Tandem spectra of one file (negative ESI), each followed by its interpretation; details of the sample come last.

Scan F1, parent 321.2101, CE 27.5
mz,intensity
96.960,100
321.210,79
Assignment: Likely Hexadecyl sulfate, CCCCCCCCCCCCCCCCOS(=O)(=O)O or a close isomer (C16H34O4S, [M-H]-). Class: Organic sulfuric acids and derivatives.
Assigned peaks: m/z 321.210 C16H33O4S- (precursor); m/z 96.960 HO4S-
Candidates for C16H34O4S [M-H]-, with the chance of each: Hexadecyl sulfate, CCCCCCCCCCCCCCCCOS(=O)(=O)O 49%; 7-methylpentadecyl hydrogen sulfate, CCCCCCCCC(C)CCCCCCOS(=O)(=O)O 5%; 8-methylpentadecyl hydrogen sulfate, CCCCCCCC(C)CCCCCCCOS(=O)(=O)O 4%; not listed 42%

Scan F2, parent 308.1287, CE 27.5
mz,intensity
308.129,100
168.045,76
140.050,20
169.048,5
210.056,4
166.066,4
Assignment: Ranked ion formulas (unconfirmed): C11H22N3O5S- (78% of fragment height).

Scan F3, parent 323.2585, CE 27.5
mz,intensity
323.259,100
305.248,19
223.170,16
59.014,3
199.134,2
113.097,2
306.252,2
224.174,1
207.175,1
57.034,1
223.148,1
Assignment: Ion formula C20H35O3-; adduct and structure open.
Assigned peaks: m/z 323.259 C20H35O3- (precursor); m/z 223.170 C14H23O2-; m/z 207.175 C14H23O-; m/z 199.134 C11H19O3-; m/z 113.097 C7H13O-; m/z 59.014 C2H3O2-; m/z 57.034 C3H5O-

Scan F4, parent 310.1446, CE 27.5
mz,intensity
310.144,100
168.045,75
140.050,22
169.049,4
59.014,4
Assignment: Best ion formula, uncertain: C19H20NO3-.
Assigned peaks: m/z 310.144 C19H20NO3- (precursor); m/z 168.045 C11H6NO-; m/z 140.050 C10H6N-; m/z 59.014 C2H3O2-

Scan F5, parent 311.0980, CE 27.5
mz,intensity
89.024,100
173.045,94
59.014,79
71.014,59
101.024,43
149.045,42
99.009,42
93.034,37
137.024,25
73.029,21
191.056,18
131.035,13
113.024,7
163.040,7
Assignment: Likely formula C11H20O10 ([M-H]-, ion C11H19O10-).
Assigned peaks: m/z 191.056 C7H11O6-; m/z 173.045 C7H9O5-; m/z 163.040 C9H7O3-; m/z 149.045 C5H9O5-; m/z 137.024 C7H5O3-; m/z 131.035 C5H7O4-; m/z 113.024 C5H5O3-; m/z 101.024 C4H5O3-; m/z 99.009 C4H3O3-; m/z 93.034 C6H5O-; m/z 89.024 C3H5O3-; m/z 73.029 C3H5O2-; m/z 71.014 C3H3O2-; m/z 59.014 C2H3O2-

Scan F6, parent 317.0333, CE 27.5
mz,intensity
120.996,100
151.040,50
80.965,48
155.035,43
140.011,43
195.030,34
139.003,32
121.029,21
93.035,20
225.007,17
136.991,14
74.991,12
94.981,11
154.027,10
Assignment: Ranked ion formulas (unconfirmed): C12H13O8S- (93% of fragment height). Low-mass fragments fit 151.040 C8H7O3-, 121.029 C7H5O2-, 93.035 C6H5O-. Possible markers: 93.035 (phenolate).

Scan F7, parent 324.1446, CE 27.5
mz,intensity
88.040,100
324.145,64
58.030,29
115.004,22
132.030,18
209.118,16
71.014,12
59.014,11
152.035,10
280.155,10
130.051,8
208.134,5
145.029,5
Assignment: Likely formula C16H23NO6 ([M-H]-, ion C16H22NO6-).
Assigned peaks: m/z 324.145 C16H22NO6- (precursor); m/z 280.155 C15H22NO4- (loss of CO2); m/z 208.134 C12H18NO2-; m/z 152.035 C7H6NO3-; m/z 145.029 C9H5O2-; m/z 132.030 C4H6NO4-; m/z 130.051 C5H8NO3-; m/z 115.004 C4H3O4-; m/z 88.040 C3H6NO2-; m/z 71.014 C3H3O2-; m/z 59.014 C2H3O2-; m/z 58.030 C2H4NO-
Candidates for C16H23NO6 [M-H]-, with the chance of each: CCC=CCC1C(=O)CCC1CC(=O)NC(CC(=O)O)C(=O)O (in silico) 15%; not listed 85%

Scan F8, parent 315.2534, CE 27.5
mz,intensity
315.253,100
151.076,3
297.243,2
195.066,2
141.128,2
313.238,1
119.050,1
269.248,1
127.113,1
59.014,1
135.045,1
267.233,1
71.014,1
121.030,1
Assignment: Best ion formula, uncertain: C18H35O4-.
Assigned peaks: m/z 315.253 C18H35O4- (precursor); m/z 267.233 C17H31O2- (loss of CH4O2); m/z 151.076 C9H11O2-; m/z 141.128 C9H17O-; m/z 127.113 C8H15O-; m/z 119.050 C8H7O-; m/z 71.014 C3H3O2-; m/z 59.014 C2H3O2-

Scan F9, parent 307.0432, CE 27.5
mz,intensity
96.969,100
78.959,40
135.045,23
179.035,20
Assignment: [M+HCOO]- of C6H15O9P; a weak lead is Sorbitol-6-phosphate, O=P(O)(O)OCC(O)C(O)C(O)C(O)CO or something close to it.
Assigned peaks: m/z 96.969 H2O4P-; m/z 78.959 O3P-
Candidates for C6H15O9P [M+HCOO]-, with the chance of each: Sorbitol-6-phosphate, O=P(O)(O)OCC(O)C(O)C(O)C(O)CO 39%; not listed 61%

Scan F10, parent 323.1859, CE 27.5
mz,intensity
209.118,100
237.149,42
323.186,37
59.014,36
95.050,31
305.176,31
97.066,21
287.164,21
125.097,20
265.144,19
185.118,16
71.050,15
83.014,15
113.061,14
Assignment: Tentatively the lipid FA 18:4;O3 (C18H28O5, [M-H]-).
Assigned peaks: m/z 323.186 C18H27O5- (precursor); m/z 305.176 C18H25O4- (loss of H2O); m/z 265.144 C15H21O4- (loss of C3H6O); m/z 209.118 C12H17O3-; m/z 185.118 C10H17O3-; m/z 125.097 C8H13O-; m/z 113.061 C6H9O2-; m/z 97.066 C6H9O-; m/z 95.050 C6H7O-; m/z 83.014 C4H3O2-; m/z 71.050 C4H7O-; m/z 59.014 C2H3O2-

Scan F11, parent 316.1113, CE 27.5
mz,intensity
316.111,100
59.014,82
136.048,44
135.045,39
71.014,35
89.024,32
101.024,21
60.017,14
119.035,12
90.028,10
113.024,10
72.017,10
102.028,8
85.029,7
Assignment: Neutral losses: C6H12O6 to 136.048. Low-mass fragments fit 113.024 C5H5O3-, 101.024 C4H5O3-, 89.024 C3H5O3-, 85.029 C4H5O2-, 71.014 C3H3O2-, 59.014 C2H3O2-. Possible markers: 89.024 (lactate).

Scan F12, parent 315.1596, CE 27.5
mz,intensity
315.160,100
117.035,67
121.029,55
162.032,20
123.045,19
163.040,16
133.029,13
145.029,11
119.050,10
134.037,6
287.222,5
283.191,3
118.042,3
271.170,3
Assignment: Low-mass fragments fit 123.045 C7H7O2-, 121.029 C7H5O2-, 119.050 C8H7O-.

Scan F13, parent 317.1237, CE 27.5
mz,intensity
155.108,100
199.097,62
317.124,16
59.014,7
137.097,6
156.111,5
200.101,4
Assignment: Likely formula C14H22O8 ([M-H]-, ion C14H21O8-).
Assigned peaks: m/z 317.124 C14H21O8- (precursor); m/z 199.097 C10H15O4-; m/z 155.108 C9H15O2-; m/z 137.097 C9H13O-; m/z 59.014 C2H3O2-

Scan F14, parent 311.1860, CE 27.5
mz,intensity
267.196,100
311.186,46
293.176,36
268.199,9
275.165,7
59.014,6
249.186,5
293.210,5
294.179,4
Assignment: Likely formula C17H28O5 ([M-H]-, ion C17H27O5-).

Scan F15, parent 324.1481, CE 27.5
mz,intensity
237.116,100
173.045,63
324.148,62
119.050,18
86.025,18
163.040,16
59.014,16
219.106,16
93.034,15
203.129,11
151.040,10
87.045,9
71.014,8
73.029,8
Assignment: Low-mass fragments fit 119.050 C8H7O-, 93.034 C6H5O-, 87.045 C4H7O2-, 86.025 C3H4NO2-, 73.029 C3H5O2-, 71.014 C3H3O2-, 59.014 C2H3O2-. Possible markers: 93.034 (phenolate).

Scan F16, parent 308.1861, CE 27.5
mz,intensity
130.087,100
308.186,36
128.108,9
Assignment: Likely formula C17H27NO4 ([M-H]-, ion C17H26NO4-). Class: Carboxylic acids and derivatives.
Assigned peaks: m/z 308.186 C17H26NO4- (precursor); m/z 130.087 C6H12NO2-; m/z 128.108 C7H14NO-

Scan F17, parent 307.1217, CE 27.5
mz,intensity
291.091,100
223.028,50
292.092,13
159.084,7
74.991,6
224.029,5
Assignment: Ranked ion formulas (unconfirmed): C13H23O6S- (69% of fragment height); C16H20ClN2O2- (51% of fragment height). The first would be C13H24O6S as [M-H]-. Assuming C13H23O6S-: peaks explained: 291.091 C12H19O6S-, 223.028 C7H11O6S-, 159.084 C8H15OS-, 74.991 C2H3OS-.

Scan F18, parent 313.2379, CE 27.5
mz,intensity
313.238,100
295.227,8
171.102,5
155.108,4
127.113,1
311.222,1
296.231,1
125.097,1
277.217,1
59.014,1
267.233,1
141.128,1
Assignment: Ion formula C18H33O4-; adduct and structure open.
Assigned peaks: m/z 313.238 C18H33O4- (precursor); m/z 171.102 C9H15O3-; m/z 155.108 C9H15O2-; m/z 141.128 C9H17O-; m/z 127.113 C8H15O-; m/z 125.097 C8H13O-; m/z 59.014 C2H3O2-

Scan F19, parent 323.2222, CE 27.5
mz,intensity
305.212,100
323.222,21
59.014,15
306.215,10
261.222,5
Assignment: Likely formula C19H32O4 ([M-H]-, ion C19H31O4-).

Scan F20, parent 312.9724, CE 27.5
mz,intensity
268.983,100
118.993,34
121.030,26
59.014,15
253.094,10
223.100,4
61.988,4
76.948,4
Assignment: Best ion formula, uncertain: C12H10BrO5-.
Assigned peaks: m/z 268.983 C11H10BrO3- (loss of CO2); m/z 121.030 C7H5O2-; m/z 59.014 C2H3O2-

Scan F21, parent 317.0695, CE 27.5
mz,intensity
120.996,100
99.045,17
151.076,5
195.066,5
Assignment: Ranked ion formulas (unconfirmed): C13H17O7S- (93% of fragment height). The first would be C13H18O7S as [M-H]-. Assuming C13H17O7S-: fragment formulas: 195.066 C10H11O4-, 151.076 C9H11O2-, 120.996 C3H5O3S-, 99.045 C5H7O2-.

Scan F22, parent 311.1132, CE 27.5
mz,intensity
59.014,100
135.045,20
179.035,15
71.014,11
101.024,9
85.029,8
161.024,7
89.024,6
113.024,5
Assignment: Best ion formula, uncertain: C15H19O7-.
Assigned peaks: m/z 179.035 C9H7O4-; m/z 161.024 C9H5O3-; m/z 135.045 C8H7O2-; m/z 113.024 C5H5O3-; m/z 101.024 C4H5O3-; m/z 89.024 C3H5O3-; m/z 85.029 C4H5O2-; m/z 71.014 C3H3O2-; m/z 59.014 C2H3O2-

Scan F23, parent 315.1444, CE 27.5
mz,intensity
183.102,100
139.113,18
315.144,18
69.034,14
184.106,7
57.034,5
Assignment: Likely formula C15H24O7 ([M-H]-, ion C15H23O7-).
Assigned peaks: m/z 315.144 C15H23O7- (precursor); m/z 183.102 C10H15O3-; m/z 139.113 C9H15O-; m/z 69.034 C4H5O-; m/z 57.034 C3H5O-

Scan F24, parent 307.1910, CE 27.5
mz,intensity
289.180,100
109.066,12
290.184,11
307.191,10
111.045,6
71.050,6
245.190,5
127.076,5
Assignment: Ion formula C18H27O4-; adduct and structure open.

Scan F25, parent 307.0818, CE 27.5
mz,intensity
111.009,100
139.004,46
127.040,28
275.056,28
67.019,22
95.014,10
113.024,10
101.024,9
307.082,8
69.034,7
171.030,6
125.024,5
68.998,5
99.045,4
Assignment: Ranked ion formulas (unconfirmed): C15H15O7- (78% of fragment height). The first would be C15H16O7 as [M-H]-. Assuming C15H15O7-: fragment formulas: 171.030 C7H7O5-, 127.040 C6H7O3-, 125.024 C6H5O3-, 113.024 C5H5O3-, 111.009 C5H3O3-, 101.024 C4H5O3-, 99.045 C5H7O2-, 95.014 C5H3O2-, 69.034 C4H5O-, 68.998 C3HO2-, 67.019 C4H3O-. Neutral losses: CH4O to 275.056.

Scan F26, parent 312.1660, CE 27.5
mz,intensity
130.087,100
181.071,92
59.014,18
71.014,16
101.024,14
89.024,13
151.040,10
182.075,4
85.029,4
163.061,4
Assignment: Low-mass fragments fit 130.087 C6H12NO2-, 101.024 C4H5O3-, 89.024 C3H5O3-, 71.014 C3H3O2-, 59.014 C2H3O2-.

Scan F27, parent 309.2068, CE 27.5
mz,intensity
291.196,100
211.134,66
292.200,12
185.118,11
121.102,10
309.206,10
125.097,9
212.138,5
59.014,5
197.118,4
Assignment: Ion formula C18H29O4-; adduct and structure open.

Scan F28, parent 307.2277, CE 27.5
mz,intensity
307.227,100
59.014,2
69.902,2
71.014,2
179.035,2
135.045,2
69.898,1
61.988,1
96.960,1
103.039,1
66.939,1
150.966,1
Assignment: Best ion formula, uncertain: C19H31O3-.

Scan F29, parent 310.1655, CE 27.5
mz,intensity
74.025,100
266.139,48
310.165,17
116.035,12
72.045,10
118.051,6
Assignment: Low-mass fragments fit 118.051 C4H8NO3-, 116.035 C4H6NO3-, 74.025 C2H4NO2-, 72.045 C3H6NO-. Possible markers: 74.025 (glycinate).

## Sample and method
Source given for the study: Osmanthus fragrans
Instrument: Q Exactive
Study: Reference metabolome of Osmanthus fragrans, several tissues, redundant spectra removed
